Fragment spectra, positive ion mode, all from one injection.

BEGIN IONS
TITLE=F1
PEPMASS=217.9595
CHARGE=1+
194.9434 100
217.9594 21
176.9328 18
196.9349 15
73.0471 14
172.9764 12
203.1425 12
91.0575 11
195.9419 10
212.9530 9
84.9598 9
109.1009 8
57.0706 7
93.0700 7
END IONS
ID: Formula: undetermined. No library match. It comes off at 0.7 min.

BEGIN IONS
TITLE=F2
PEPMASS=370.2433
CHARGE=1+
74.0970 100
91.0578 21
73.0473 17
285.0088 12
57.0704 7 C4H9+
89.0599 6 C4H9O2+
73.0289 5 C3H5O2+
286.0090 4
355.0682 4
75.1003 3
224.2546 3
END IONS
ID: Ion formula probably C16H36NO8+. The call may need more than this one scan. Confidence 0.65. It comes off at 1.4 min.

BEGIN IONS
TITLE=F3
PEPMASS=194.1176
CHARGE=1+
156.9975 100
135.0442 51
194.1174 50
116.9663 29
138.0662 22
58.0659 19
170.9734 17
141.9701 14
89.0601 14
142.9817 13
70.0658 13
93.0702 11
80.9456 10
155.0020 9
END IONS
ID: The ion is C11H16NO2+. A better scan would help confirm this. Much of the strong signal is not assigned to this ion. It comes off at 0.7 min.

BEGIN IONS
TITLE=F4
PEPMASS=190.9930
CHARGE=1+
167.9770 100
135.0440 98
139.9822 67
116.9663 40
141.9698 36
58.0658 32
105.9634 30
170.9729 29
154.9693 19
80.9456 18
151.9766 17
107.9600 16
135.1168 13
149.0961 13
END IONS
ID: Likely inorganic or metal-containing ion. Confidence 0.80. It comes off at 1.1 min.

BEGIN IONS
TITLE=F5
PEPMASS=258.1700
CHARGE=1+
74.0969 100
211.1073 25
140.1064 21
229.1173 17
57.0703 15 C4H9+
200.0904 14
234.9511 14
58.0657 13
222.9073 9
258.1709 8 C13H24NO4+ (precursor)
81.0703 7 C6H9+
95.0857 6 C7H11+
56.0503 5
222.8858 5
END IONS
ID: Ion formula probably C13H24NO4+. Confidence 0.85. It comes off at 1.0 min.

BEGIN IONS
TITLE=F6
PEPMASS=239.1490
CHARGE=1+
89.0602 100 C4H9O2+
133.0863 20
95.0858 14 C7H11+
81.0703 12 C6H9+
69.0704 10 C5H9+
194.9438 9
109.1013 8 C8H13+
224.2538 8
121.1003 7
57.0705 6 C4H9+
107.0857 6 C8H11+
60.0449 6
93.0705 6 C7H9+
74.0968 6
END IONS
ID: C10H23O6+; most likely C10H22O6 as [M+H]+. No structure assigned. Confidence 0.89. It comes off at 0.9 min.
Chance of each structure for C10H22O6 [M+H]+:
  21% pentaethylene glycol, OCCOCCOCCOCCOCCO
  79% none of these

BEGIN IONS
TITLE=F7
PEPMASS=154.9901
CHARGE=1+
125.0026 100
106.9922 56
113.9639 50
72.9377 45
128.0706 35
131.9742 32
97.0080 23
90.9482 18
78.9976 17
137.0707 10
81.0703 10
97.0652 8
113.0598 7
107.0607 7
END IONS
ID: Likely iron adduct ion: FeC4H7N2O+. A better scan would help confirm this. Confidence 0.89. It comes off at 1.3 min.

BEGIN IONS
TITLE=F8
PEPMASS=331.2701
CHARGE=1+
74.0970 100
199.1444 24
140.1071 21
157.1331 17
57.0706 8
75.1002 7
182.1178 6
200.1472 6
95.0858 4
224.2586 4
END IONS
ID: Low-mass fragments fit 140.1071 C8H14NO+, 74.0970 C4H12N+. Tentative formulas, best first: C16H35N4O3+ 0.42. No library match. It comes off at 1.1 min.

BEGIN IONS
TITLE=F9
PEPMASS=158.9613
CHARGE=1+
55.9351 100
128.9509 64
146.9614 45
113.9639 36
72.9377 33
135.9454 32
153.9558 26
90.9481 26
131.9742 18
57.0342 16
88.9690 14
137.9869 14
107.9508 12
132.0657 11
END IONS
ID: Likely inorganic or metal-containing ion. Confidence 0.80. It comes off at 0.7 min.

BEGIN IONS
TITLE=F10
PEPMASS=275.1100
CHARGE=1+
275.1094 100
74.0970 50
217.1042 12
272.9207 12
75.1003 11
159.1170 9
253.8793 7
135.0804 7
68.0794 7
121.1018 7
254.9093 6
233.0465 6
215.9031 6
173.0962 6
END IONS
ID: Low-mass fragments fit 135.0804 C9H11O+, 74.0970 C4H12N+. Formula: undetermined. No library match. It comes off at 1.0 min.

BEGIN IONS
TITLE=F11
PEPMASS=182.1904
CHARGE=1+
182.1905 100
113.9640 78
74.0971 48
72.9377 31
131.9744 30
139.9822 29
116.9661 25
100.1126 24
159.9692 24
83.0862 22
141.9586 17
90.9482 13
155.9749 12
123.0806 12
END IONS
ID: Ion formula probably C12H24N+. Much of the strong signal is not assigned to this ion. It comes off at 0.9 min.

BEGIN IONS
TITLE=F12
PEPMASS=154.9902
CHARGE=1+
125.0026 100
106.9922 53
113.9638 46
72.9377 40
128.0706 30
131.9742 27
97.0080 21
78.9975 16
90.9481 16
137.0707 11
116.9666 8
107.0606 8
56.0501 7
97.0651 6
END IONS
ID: Likely iron adduct ion: FeC4H7N2O+. Confidence 0.90. It comes off at 0.7 min.

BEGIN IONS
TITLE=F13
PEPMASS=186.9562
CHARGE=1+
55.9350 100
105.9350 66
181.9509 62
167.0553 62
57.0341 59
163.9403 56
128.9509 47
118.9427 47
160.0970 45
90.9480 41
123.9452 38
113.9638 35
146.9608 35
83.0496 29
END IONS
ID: Likely inorganic or metal-containing ion. Confidence 0.80. It comes off at 0.8 min.

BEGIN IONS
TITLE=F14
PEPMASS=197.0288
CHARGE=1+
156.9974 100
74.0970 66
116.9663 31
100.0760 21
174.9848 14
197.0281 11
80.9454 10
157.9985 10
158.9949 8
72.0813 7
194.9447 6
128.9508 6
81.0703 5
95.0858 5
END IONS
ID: Likely inorganic or metal-containing ion. A better scan would help confirm this. Confidence 0.78. It comes off at 0.8 min.

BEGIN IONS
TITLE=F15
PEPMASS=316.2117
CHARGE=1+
74.0970 100 C4H12N+
216.1229 42 C10H18NO4+
316.2116 25 C16H30NO5+ (precursor)
102.0914 15 C5H12NO+
159.0655 14 C7H11O4+
176.0920 10 C7H14NO4+
57.0706 10 C4H9+
85.0653 8 C5H9O+
118.0867 8 C5H12NO2+
126.0913 8 C7H12NO+
219.9584 7
123.1169 6
115.0392 5 C5H7O3+
217.1249 5
END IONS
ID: C16H30NO5+; most likely C16H29NO5 as [M+H]+. No structure assigned. Confidence 0.88. It comes off at 1.3 min.
Chance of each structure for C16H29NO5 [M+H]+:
  45% COC(=O)CCC(=O)OCCN1C(C)(C)CC(O)CC1(C)C
  14% C=C(CC(=O)OC)OOCCN1C(C)(C)CC(O)CC1(C)C
  3% CC1(C)CC(O)CC(C)(C)N1CCOC(=O)CCCC(=O)O (in silico)
  38% none of these

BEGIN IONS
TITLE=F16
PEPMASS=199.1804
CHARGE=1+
74.0970 100 C4H12N+
100.0761 27 C5H10NO+
199.1803 22 C11H23N2O+ (precursor)
95.0858 12 C7H11+
123.0804 10
128.9507 10
57.0341 10 C3H5O+
194.9443 9
177.9563 9
146.9608 8
141.0902 8
83.0856 8 C6H11+
72.0447 8 C3H6NO+
140.1064 7 C8H14NO+
END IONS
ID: Ion formula probably C11H23N2O+. Confidence 0.69. It comes off at 1.3 min.
Chance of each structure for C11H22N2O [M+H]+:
  18% 3-cyclohexyl-1,1-diethylurea, CCN(CC)C(=O)NC1CCCCC1
  82% none of these

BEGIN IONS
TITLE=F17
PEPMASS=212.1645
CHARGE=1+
212.1642 100 C12H22NO2+ (precursor)
153.1272 96 C10H17O+
141.0004 26
60.0450 26 C2H6NO+
135.1167 18
93.0703 18 C7H9+
107.0857 15 C8H11+
95.0492 12 C6H7O+
74.0968 12 C4H12N+
158.0268 11
95.0856 11 C7H11+
109.1014 10 C8H13+
81.0703 10 C6H9+
174.9635 10
END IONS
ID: Ion formula probably C12H22NO2+. Confidence 0.86. It comes off at 0.7 min.

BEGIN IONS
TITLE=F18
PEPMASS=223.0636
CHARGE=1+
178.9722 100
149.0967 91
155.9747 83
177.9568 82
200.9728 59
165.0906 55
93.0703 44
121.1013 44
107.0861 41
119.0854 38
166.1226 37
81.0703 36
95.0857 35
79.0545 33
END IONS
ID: Likely inorganic or metal-containing ion. A better scan would help confirm this. Confidence 0.78. It comes off at 1.2 min.

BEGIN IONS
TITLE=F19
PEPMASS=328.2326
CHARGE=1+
74.0970 100
89.0602 25 C4H9O2+
133.0860 14
57.0705 12 C4H9+
98.9845 7
283.1727 6
187.1115 6
303.3340 5
187.0752 4
120.8570 3
95.0859 3
204.9707 3
END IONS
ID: The ion is C14H34NO7+. Likely class: Organooxygen compounds. A better scan would help confirm this. Confidence 0.94. It comes off at 1.3 min.

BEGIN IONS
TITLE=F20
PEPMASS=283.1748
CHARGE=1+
89.0601 100 C4H9O2+
74.0969 29
133.0859 21
268.9775 10
57.0704 7 C4H9+
81.0701 7 C6H9+
90.0633 5
85.0653 5 C5H9O+
95.0858 5 C7H11+
224.2454 5
109.1013 4
60.0452 4
67.0546 4
69.0704 3
END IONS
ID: Tentatively Hexaethylene glycol, OCCOCCOCCOCCOCCOCCO (C12H26O7, [M+H]+). Confidence 0.53. It comes off at 1.3 min.
Chance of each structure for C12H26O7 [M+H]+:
  53% Hexaethylene glycol, OCCOCCOCCOCCOCCOCCO
  47% none of these

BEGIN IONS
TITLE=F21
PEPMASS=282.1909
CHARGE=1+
74.0970 100
268.9760 54
57.0706 27 C4H9+
89.0600 24 C4H9O2+
69.0704 16 C5H9+
95.0858 15 C7H11+
81.0704 15 C6H9+
269.9784 14
267.9984 11
83.0858 11 C6H11+
107.0856 9 C8H11+
252.8233 8
224.2531 8
97.1021 7 C7H13+
END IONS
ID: Ion formula probably C12H28NO6+. Confidence 0.67. It comes off at 0.7 min.

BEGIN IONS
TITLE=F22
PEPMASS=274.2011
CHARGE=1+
74.0970 100 C4H12N+
220.1404 15
217.1041 12
220.1171 9
57.0705 9 C4H9+
81.0705 6 C6H9+
75.1002 6
197.8892 5
66.0954 5
249.8892 5
END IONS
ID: Ion formula probably C14H28NO4+. Confidence 0.89. It comes off at 1.0 min.
Chance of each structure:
  4% CC1CC(C)(C)CC2(C(=O)OC(C)(C)C)OOC12 as [M+NH4]+
  3% CCCCN(C(=O)OC(C)(C)C)C(=O)OC(C)(C)C as [M+H]+
  3% CC(C)CN1C(=O)CCC1(O)C(O)CCCC(C)O as [M+H]+ (in silico)
  90% none of these

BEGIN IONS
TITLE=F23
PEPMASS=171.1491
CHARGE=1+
57.0342 100 C3H5O+
89.0714 88 C3H9N2O+
72.0450 83 C3H6NO+
171.1491 68 C9H19N2O+ (precursor)
146.0811 50
149.9405 32
148.9770 26
83.0861 22 C6H11+
132.0657 20
90.9037 17
131.9299 16
130.9667 12
72.0814 12 C4H10N+
132.0807 12
END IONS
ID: C9H19N2O+; most likely C9H18N2O as [M+H]+. No structure assigned. Confidence 0.80. It comes off at 0.8 min.

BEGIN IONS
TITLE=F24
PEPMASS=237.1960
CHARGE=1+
237.1960 100 C14H25N2O+ (precursor)
70.0658 28 C4H8N+
178.1587 27 C12H20N+
89.0602 25
213.9230 22
95.0857 16 C7H11+
161.1319 15 C12H17+
121.1009 14
119.0853 12 C9H11+
57.0705 11 C4H9+
55.9349 10
183.9122 9
81.0703 9 C6H9+
112.0758 8 C6H10NO+
END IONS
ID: C14H25N2O+; most likely C14H24N2O as [M+H]+. No structure assigned. A better scan would help confirm this. Confidence 0.81. It comes off at 0.7 min.

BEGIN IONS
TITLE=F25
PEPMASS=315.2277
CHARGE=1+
74.0969 100 C4H12N+
102.0914 12 C5H12NO+
57.0705 10 C4H9+
149.0959 10
187.1119 7 C13H15O+
187.0746 4
107.0496 3
133.9811 3
172.8399 3
149.0592 3
75.1003 3
END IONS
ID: Ion formula probably C16H31N2O4+. This ion alone may not settle the call. Confidence 0.87. It comes off at 0.9 min.

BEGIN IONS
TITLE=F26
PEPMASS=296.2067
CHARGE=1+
74.0970 100 C4H12N+
283.0301 24
57.0704 13 C4H9+
281.0504 12
244.8845 11
224.2570 9
216.8896 9
145.1003 9
81.0701 9 C6H9+
87.0444 8 C4H7O2+
95.0858 8 C7H11+
73.0470 8
225.0419 8
201.1624 8
END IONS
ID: Ion formula probably C13H30NO6+. Confidence 0.51. It comes off at 1.1 min.

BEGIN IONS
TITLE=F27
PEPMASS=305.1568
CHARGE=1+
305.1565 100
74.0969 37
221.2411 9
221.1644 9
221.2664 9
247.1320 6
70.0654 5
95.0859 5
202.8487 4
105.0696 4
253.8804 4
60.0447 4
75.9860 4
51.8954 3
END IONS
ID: Low-mass fragments fit 105.0696 C8H9+, 95.0859 C7H11+, 74.0969 C4H12N+, 70.0654 C4H8N+, 60.0447 C2H6NO+. Formula: undetermined. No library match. It comes off at 1.3 min.

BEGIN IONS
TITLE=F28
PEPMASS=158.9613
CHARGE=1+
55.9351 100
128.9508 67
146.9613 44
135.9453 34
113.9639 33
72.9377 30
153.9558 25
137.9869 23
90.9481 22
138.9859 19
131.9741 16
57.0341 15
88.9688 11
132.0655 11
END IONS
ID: Likely inorganic or metal-containing ion. Confidence 0.80. It comes off at 1.3 min.

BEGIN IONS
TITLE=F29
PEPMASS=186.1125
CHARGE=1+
126.0914 100 C7H12NO+
186.1123 40 C9H16NO3+ (precursor)
55.9351 32
181.9507 22
105.9349 19
98.0967 17 C6H12N+
82.0656 17 C5H8N+
163.9399 16
128.9507 16
160.0963 16 C7H14NO3+
167.0553 16
86.0967 15 C5H12N+
144.1018 15 C7H14NO2+
83.0861 14 C6H11+
END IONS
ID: C9H16NO3+; most likely C9H15NO3 as [M+H]+. No structure assigned. Confidence 0.71. It comes off at 1.2 min.

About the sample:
Source given for the study: environmental samples
MS platform: Q Exactive HF
Preparation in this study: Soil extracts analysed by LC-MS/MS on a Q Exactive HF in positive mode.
Setting: forest
Material: forest soil
Method: positive mode LC-MS/MS, Q Exactive HF
Study: Tuebingen Forest Soil Meta-Metabolome
